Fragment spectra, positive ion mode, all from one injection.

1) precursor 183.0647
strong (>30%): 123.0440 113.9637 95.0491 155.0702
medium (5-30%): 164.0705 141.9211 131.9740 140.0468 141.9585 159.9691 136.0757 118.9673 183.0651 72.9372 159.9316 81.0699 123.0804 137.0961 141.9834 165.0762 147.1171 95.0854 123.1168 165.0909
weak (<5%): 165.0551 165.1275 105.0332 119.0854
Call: Likely formula C9H10O4 ([M+H]+, ion C9H11O4+). Much of the strong signal is not assigned to this ion. RT = 3.7 min

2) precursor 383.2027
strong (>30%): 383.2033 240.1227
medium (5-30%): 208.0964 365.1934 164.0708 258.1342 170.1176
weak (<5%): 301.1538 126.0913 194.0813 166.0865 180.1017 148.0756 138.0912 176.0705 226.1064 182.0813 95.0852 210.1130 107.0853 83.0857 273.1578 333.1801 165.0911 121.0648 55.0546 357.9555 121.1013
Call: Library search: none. No confident formula. Low-mass fragments fit 170.1176 C9H16NO2+, 166.0865 C9H12NO2+, 126.0913 C7H12NO+. RT = 3.7 min

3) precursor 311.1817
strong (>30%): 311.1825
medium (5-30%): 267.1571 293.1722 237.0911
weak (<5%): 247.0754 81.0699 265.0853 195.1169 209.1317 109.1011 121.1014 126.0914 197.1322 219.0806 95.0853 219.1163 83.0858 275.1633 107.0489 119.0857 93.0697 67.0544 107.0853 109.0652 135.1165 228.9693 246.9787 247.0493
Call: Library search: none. No confident formula. Neutral losses: H2O to 293.1722. Low-mass fragments fit 135.1165 C10H15+, 121.1014 C9H13+, 119.0857 C9H11+, 109.1011 C8H13+, 109.0652 C7H9O+, 107.0853 C8H11+, 107.0489 C7H7O+, 95.0853 C7H11+, 93.0697 C7H9+, 83.0858 C6H11+, 81.0699 C6H9+, 67.0544 C5H7+. RT = 3.8 min

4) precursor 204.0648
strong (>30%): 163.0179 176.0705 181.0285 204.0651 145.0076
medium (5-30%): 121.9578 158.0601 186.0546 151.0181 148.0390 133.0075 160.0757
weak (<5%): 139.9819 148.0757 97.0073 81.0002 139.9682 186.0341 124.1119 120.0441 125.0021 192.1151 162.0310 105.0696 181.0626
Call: Probably not a sample metabolite as such: calcium adduct ion, CaC6H13N4Na+. RT = 3.8 min

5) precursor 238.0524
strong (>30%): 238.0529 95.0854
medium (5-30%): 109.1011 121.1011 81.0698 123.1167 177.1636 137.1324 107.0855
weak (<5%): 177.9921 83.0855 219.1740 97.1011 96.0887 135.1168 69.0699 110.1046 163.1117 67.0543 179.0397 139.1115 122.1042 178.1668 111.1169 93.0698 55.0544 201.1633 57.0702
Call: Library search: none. No confident formula. Low-mass fragments fit 107.0855 C8H11+, 95.0854 C7H11+, 81.0698 C6H9+, 69.0699 C5H9+, 67.0543 C5H7+. RT = 3.8 min

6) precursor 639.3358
strong (>30%): 470.2643 [C26H36N3O5+] 345.1804 [C19H25N2O4+] 514.2543 [C27H36N3O7+]
medium (5-30%): 639.3384 [precursor] 180.1019 [C10H14NO2+]
weak (<5%): 170.0807 126.0916 166.0863 344.1726 142.0862 303.1692
Call: Likely formula C34H46N4O8 ([M+H]+, ion C34H47N4O8+). A better scan would help confirm this. RT = 3.9 min

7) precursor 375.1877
strong (>30%): 178.0837 [C8H13NNaO2+] 375.1886 [precursor] 205.0709 [C9H12NNaO3+•] 194.1149 [C9H17NNaO2+]
medium (5-30%): 192.1002 [C9H15NNaO2+] 193.1062 [C8H17O5+] 206.0785 [C9H13NNaO3+] 81.0698 [C6H9+] 164.0683 [C7H11NNaO2+]
weak (<5%): 95.0855 [C7H11+] 204.0632 208.0938 109.1011 149.1328 137.1320 331.0908 93.0699 225.0965 123.1164 125.0960 232.0947 121.1009 196.0947 148.0737 85.0646 119.0856 301.0972 135.1175
Call: Best ion formula, uncertain: C18H28N2NaO5+. RT = 3.9 min

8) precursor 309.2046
strong (>30%): 245.0695 263.0800 81.0699 [C6H9+] 95.0491 [C6H7O+] 291.1950 [C18H27O3+] 109.0648 [C7H9O+]
medium (5-30%): 93.0699 [C7H9+] 107.0855 [C8H11+] 123.0805 [C8H11O+] 67.0544 [C5H7+] 273.1846 [C18H25O2+] 163.1117 [C11H15O+] 95.0854 [C7H11+] 125.0959 [C8H13O+] 121.1010 [C9H13+] 137.0957 [C9H13O+] 97.1012 [C7H13+] 145.1010 [C11H13+] 165.0910 [C10H13O2+] 135.1167 [C10H15+] 227.0589 59.0494 [C3H7O+] 97.0648 [C6H9O+] 149.0962 [C10H13O+] 99.0805 [C6H11O+] 135.0805 [C9H11O+] 159.1173 [C12H15+] 119.0854 [C9H11+]
Call: Composition C18H29O4+; not identified further. RT = 3.9 min

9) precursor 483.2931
strong (>30%): 85.0648 [C5H9O+] 125.0961 [C8H13O+] 111.0804 [C7H11O+] 359.2574 [C23H35O3+] 99.0804 [C6H11O+] 95.0855 [C7H11+] 341.2473 [C23H33O2+] 177.1271 [C12H17O+] 215.1062 [C14H15O2+] 121.1011 [C9H13+] 159.1170 [C12H15+] 135.1168 [C10H15+] 173.1325 [C13H17+] 387.2522 [C24H35O4+] 161.1323 [C12H17+] 187.1477 [C14H19+]
medium (5-30%): 147.1168 [C11H15+] 171.1168 [C13H15+] 89.0233 [C3H5O3+] 183.1015 [C10H15O3+] 369.2417 [C24H33O3+] 119.0855 [C9H11+] 239.1794 [C18H23+] 213.1637 [C16H21+] 299.2365 [C21H31O+] 199.1476 [C15H19+] 163.1116 [C11H15O+] 133.1013 [C10H13+]
Call: Best ion formula, uncertain: C26H43O8+. RT = 3.9 min

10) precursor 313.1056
strong (>30%): 277.0855 [C18H13O3+] 295.0960 [C18H15O4+] 107.0490 [C7H7O+] 249.0906 [C17H13O2+]
medium (5-30%): 267.1011 [C17H15O3+] 259.0751 [C18H11O2+] 231.0801 [C17H11O+] 221.0958 [C16H13O+] 313.1052 [precursor] 145.0647 [C10H9O+] 173.0596 [C11H9O2+]
weak (<5%): 219.0628 147.0438 123.0441 217.0498 239.1058 121.0282 149.0596 161.0596 219.0809
Call: Likely formula C18H16O5 ([M+H]+, ion C18H17O5+). RT = 3.9 min

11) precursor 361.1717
strong (>30%): 361.1723 [precursor] 204.0630 [C9H11NNaO3+]
medium (5-30%): 325.1068 279.1012 95.0853 [C7H11+] 125.0968 [C8H13O+] 161.1321 [C12H17+] 287.1100
weak (<5%): 121.1008 [C9H13+] 289.1795 148.0727 [C7H11NNaO+] 245.0698 147.1165 [C11H15+] 81.0698 [C6H9+] 245.0959 93.0696 [C7H9+] 153.0910 119.0851 180.1020 251.1050 85.0645 78.0242 61.0530 73.9585 95.9264
Call: Best ion formula, uncertain: C17H26N2NaO5+. Another ion of the same compound would help confirm this. RT = 4.0 min

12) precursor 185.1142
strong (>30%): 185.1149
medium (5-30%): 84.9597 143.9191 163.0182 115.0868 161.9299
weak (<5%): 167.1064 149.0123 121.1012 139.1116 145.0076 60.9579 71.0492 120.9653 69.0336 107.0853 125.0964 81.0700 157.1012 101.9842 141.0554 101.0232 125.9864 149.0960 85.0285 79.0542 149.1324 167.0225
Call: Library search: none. No confident formula. Low-mass fragments fit 115.0868 C5H11N2O+. RT = 4.0 min

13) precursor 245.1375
strong (>30%): 121.1011 [C9H13+] 139.1118 [C9H15O+] 245.1355 [precursor] 226.2164 163.1115 [C11H15O+] 135.1172 [C10H15+] 145.1011 [C11H13+] 227.1275 [C12H19O4+]
medium (5-30%): 119.0856 [C9H11+] 111.1169 [C8H15+] 181.1226 [C11H17O2+] 227.2202 81.0700 [C6H9+] 93.0703 [C7H9+] 107.0857 [C8H11+] 149.0121 69.0700 [C5H9+] 225.1008 222.9920 58.0655 95.0858 [C7H11+] 83.0855 [C6H11+] 67.0545 [C5H7+] 125.0959 [C8H13O+] 139.0751 [C8H11O2+] 107.0490 [C7H7O+] 133.1006 [C10H13+] 171.1173
Call: Likely formula C12H20O5 ([M+H]+, ion C12H21O5+). RT = 4.0 min.
Structure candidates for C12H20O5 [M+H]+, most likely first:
  Pandangolide 1a, CC1CCCCCC(O)C(=O)C(O)CC(=O)O1 (0.09)
  6-[5-(carboxymethyl)oxolan-2-yl]hexanoic acid, O=C(O)CCCCCC1CCC(CC(=O)O)O1 (0.05)
  O=C(O)CCCCCCCC1OC(=O)CC1O (0.03)
  none of these (0.83)

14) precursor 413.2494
strong (>30%): 413.2507 [precursor]
medium (5-30%): 395.2397 [C20H36NaO6+] 351.2505 [C19H36NaO4+] 197.1142 [C9H18NaO3+]
weak (<5%): 377.2300 223.0945 [C10H16NaO4+] 241.1405 [C11H22NaO4+] 195.1358 211.1306 133.1008 295.9846 310.2825 86.0964 203.1451 207.1359 315.1675 150.0848 141.1039
Call: Best ion formula, uncertain: C20H38NaO7+. RT = 4.0 min

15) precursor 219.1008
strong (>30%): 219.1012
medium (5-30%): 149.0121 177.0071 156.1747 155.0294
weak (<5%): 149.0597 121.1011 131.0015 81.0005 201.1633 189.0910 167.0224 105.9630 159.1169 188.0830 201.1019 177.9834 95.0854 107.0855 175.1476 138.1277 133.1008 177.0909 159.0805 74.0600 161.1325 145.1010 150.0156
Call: Composition C13H15O3+; not identified further. A better scan would help confirm this. RT = 4.1 min

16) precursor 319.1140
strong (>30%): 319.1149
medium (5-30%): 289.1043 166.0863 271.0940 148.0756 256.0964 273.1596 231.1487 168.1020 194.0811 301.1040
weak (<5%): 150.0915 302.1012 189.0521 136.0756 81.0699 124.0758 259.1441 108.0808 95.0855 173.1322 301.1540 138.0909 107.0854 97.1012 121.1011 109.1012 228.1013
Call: Composition C15H20NaO6+; not identified further. Another ion of the same compound would help confirm this. RT = 4.1 min

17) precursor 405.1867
strong (>30%): 234.0497 [C10H11NaO5+•]
medium (5-30%): 193.1200 [C10H18NaO2+] 405.1875 [precursor] 235.0576 [C10H12NaO5+] 175.0365 [C8H8NaO3+] 219.0263 [C9H8NaO5+]
weak (<5%): 233.0967 [C17H13O+] 194.1278
Call: Likely formula C20H30O7 ([M+Na]+, ion C20H30NaO7+). RT = 4.2 min.
Structure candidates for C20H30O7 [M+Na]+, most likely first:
  COC(=O)c1cc(OC)c(OCC=C(C)CCC(O)C(C)(C)O)c(OC)c1 (in silico) (0.05)
  C=CC(C)(CCC(O)C(C)(C)O)Oc1cc(OC)c(O)cc1CC(=O)OC (in silico) (0.05)
  none of these (0.90)

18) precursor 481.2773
strong (>30%): 307.1689 325.1796 227.1429 [C16H19O+] 343.1896 265.1588 409.2374 [C26H33O4+] 99.0439 [C5H7O2+]
medium (5-30%): 367.1894 [C23H27O4+] 349.1787 [C23H25O3+] 175.0753 [C11H11O2+] 339.1948 127.0754 [C7H11O2+] 321.1844 177.0911 [C11H13O2+] 445.2595 [C26H37O6+] 381.2421 [C25H33O3+] 391.2251 427.2462 [C26H35O5+] 363.2305 [C25H31O2+] 213.1269 [C15H17O+] 385.2414 279.1738 283.1686 189.0914 [C12H13O2+] 297.1843 225.1273 [C16H17O+] 211.1118 [C15H15O+] 191.1067 [C12H15O2+]
Call: Best ion formula, uncertain: C26H41O8+. A better scan would help confirm this. RT = 4.3 min

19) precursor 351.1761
strong (>30%): 351.1769 [precursor]
medium (5-30%): 289.1775 [C16H26NaO3+] 287.0479 173.0963 [C12H13O+] 291.1775 333.1624
weak (<5%): 309.1845 187.1117 [C13H15O+] 107.0855 [C8H11+] 229.0851 109.1011 [C8H13+] 277.1396 81.0697 [C6H9+] 123.1166 [C9H15+] 71.0491 [C4H7O+] 95.0854 [C7H11+] 209.1324 [C16H17+] 263.1800 133.1010 [C10H13+] 323.1993 277.0577 123.0808 [C8H11O+] 121.1013 [C9H13+] 333.2204 151.1112 [C10H15O+] 295.1692 265.1580 286.0511
Call: Best ion formula, uncertain: C17H28NaO6+. RT = 4.3 min

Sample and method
Organism or sample type: Gorilla gorilla
MS platform: Q Exactive
Study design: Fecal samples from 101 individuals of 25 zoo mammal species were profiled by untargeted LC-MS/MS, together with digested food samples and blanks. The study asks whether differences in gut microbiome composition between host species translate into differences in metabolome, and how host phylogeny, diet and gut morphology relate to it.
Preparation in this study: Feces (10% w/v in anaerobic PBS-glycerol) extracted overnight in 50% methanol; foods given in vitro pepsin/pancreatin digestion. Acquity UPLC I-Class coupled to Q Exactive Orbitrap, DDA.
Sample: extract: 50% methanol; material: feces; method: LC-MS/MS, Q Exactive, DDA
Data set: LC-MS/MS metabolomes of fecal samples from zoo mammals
